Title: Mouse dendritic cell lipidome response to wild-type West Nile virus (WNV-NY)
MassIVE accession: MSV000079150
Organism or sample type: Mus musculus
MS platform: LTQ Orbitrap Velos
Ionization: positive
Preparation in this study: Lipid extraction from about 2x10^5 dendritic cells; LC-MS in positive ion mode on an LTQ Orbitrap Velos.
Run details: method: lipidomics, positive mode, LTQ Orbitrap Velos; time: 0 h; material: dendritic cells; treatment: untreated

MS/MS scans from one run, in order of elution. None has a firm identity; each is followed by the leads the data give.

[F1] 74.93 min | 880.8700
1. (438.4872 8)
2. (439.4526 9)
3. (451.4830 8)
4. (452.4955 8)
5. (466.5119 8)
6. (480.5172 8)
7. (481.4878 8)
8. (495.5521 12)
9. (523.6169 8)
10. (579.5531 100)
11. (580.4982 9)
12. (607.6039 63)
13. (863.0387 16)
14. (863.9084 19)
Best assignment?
Ion formula probably C56H112NO5+. The selected precursor is its M+2 isotope peak.

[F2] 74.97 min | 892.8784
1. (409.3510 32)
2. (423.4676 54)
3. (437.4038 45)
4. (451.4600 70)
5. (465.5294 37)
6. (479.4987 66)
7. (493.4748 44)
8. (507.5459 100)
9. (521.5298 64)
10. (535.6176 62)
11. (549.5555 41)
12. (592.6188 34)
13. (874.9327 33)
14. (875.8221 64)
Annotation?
Ion formula probably C57H114NO5+. This scan alone may not settle the call. Confidence 0.71.
Fragment ions: 409.3510: C29H45O+; 437.4038: C28H53O3+; 451.4600: C30H59O2+; 521.5298: C35H69O2+; 535.6176: C38H79+

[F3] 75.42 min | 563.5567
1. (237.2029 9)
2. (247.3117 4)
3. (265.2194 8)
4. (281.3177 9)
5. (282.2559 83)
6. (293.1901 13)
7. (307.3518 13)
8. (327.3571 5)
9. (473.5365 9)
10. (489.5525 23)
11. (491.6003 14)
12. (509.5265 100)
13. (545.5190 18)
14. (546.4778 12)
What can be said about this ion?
Ion C36H71N2O2+, likely [M+H]+ of C36H70N2O2; structure open. This scan alone may not settle the call. Confidence 0.75.
Fragment ions: 265.2194: C17H29O2+
